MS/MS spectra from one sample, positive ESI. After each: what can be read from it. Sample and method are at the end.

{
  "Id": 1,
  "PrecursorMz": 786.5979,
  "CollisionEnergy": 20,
  "data": [[184.0726,100,"C5H15NO4P+"],[185.0757,7],[786.5974,24,"C44H85NO8P+ precursor"]]
}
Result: Composition C44H85NO8P+; not identified further. A better scan would help confirm this. RT 4.7 min.

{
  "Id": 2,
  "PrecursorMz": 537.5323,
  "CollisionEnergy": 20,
  "data": [[281.2909,20],[282.2651,72],[282.2795,100,"C18H36NO+"],[282.3026,8],[283.2822,23],[299.3038,20,"C18H39N2O+"]]
}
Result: Tentatively N-[2-(hexadecanoylamino)ethyl]hexadecanamide, CCCCCCCCCCCCCCCC(=O)NCCNC(=O)CCCCCCCCCCCCCCC or a related isomer (C34H68N2O2, [M+H]+). RT 4.7 min.
Candidates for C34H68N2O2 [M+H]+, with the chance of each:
64% N-[2-(hexadecanoylamino)ethyl]hexadecanamide, CCCCCCCCCCCCCCCC(=O)NCCNC(=O)CCCCCCCCCCCCCCC
36% other

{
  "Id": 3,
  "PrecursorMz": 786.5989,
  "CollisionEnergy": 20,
  "data": [[184.0726,100,"C5H15NO4P+"],[185.0772,4],[786.5992,28,"C44H85NO8P+ precursor"]]
}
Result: Composition C44H85NO8P+; not identified further. Likely class: Glycerophospholipids. A better scan would help confirm this. RT 4.8 min.

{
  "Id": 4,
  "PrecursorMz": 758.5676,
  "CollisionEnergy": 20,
  "data": [[184.0722,100,"C5H15NO4P+"],[185.0774,5],[758.5668,11,"C42H81NO8P+ precursor"]]
}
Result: Probably PC 34:2, C42H80NO8P, as [M+H]+. RT 4.7 min.

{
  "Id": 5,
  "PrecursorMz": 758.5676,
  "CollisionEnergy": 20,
  "data": [[184.0724,100,"C5H15NO4P+"],[185.0761,6],[758.5610,14,"C42H81NO8P+ precursor"]]
}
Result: Tentatively the lipid PC 34:2 (C42H80NO8P, [M+H]+). RT 4.7 min.

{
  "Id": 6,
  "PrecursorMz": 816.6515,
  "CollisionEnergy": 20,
  "data": [[262.2494,10],[280.2626,20,"C18H34NO+"],[298.2729,12,"C18H36NO2+"],[618.5662,9,"C36H76NO6+"],[619.5810,15,"C44H75O+"],[631.5441,6,"C37H75O7+"],[636.5924,100,"C40H78NO4+"],[637.5624,8],[637.5950,25],[638.5912,6,"C43H76NO2+"],[654.5819,37,"C43H76NO3+"],[654.6143,41,"C44H80NO2+"],[655.5959,74,"C44H79O3+"],[656.6065,11]]
}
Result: Ion C46H90NO10+, likely [M+H]+ of C46H89NO10; structure open. RT 4.9 min.

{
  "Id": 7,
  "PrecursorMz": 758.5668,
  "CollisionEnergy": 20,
  "data": [[184.0722,100,"C5H15NO4P+"],[185.0735,7],[758.5731,18,"C42H81NO8P+ precursor"]]
}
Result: Probably PC 34:2, C42H80NO8P, as [M+H]+. RT 4.7 min.

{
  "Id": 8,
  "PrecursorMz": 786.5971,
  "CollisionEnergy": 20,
  "data": [[184.0722,100,"C5H15NO4P+"],[185.0753,5],[786.5966,24,"C44H85NO8P+ precursor"]]
}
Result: Composition C44H85NO8P+; not identified further. A better scan would help confirm this. RT 4.6 min.

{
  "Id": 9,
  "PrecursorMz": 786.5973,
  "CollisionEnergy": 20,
  "data": [[184.0721,100,"C5H15NO4P+"],[185.0752,5],[786.5958,23,"C44H85NO8P+ precursor"]]
}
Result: Ion formula probably C44H85NO8P+. RT 4.7 min.

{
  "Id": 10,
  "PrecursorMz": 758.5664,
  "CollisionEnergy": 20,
  "data": [[184.0722,100,"C5H15NO4P+"],[185.0777,6],[758.5677,13,"C42H81NO8P+ precursor"]]
}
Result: Probably PC 34:2, C42H80NO8P, as [M+H]+. RT 4.7 min.

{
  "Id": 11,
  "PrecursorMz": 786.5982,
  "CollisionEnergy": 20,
  "data": [[184.0728,100,"C5H15NO4P+"],[185.0791,7],[786.5992,21,"C44H85NO8P+ precursor"]]
}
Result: Composition C44H85NO8P+; not identified further. A better scan would help confirm this. RT 4.8 min.

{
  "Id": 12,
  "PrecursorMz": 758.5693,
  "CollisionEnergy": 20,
  "data": [[184.0728,100,"C5H15NO4P+"],[758.5685,10,"C42H81NO8P+ precursor"]]
}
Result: Ion C42H81NO8P+, likely [M+H]+ of C42H80NO8P; structure open. RT 4.8 min.

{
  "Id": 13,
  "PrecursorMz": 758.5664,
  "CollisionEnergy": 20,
  "data": [[184.0724,100,"C5H15NO4P+"],[758.5665,14,"C42H81NO8P+ precursor"]]
}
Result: Tentatively the lipid PC 34:2 (C42H80NO8P, [M+H]+). RT 4.7 min.

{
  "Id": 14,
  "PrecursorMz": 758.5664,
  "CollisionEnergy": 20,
  "data": [[184.0725,100,"C5H15NO4P+"],[758.5586,8]]
}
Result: Tentatively the lipid PC 34:2 (C42H80NO8P, [M+H]+). RT 4.7 min.

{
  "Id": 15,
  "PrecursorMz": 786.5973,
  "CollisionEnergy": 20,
  "data": [[184.0721,100,"C5H15NO4P+"],[185.0762,4],[786.5979,24,"C44H85NO8P+ precursor"]]
}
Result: Composition C44H85NO8P+; not identified further. Likely class: Glycerophospholipids. A better scan would help confirm this. RT 4.7 min.

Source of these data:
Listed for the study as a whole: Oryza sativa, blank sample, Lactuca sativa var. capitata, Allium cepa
Mass spectrometer: Waters Xevo G2 Q-Tof
Run details: organism: Benincasa hispida; tissue: pericarp
Project: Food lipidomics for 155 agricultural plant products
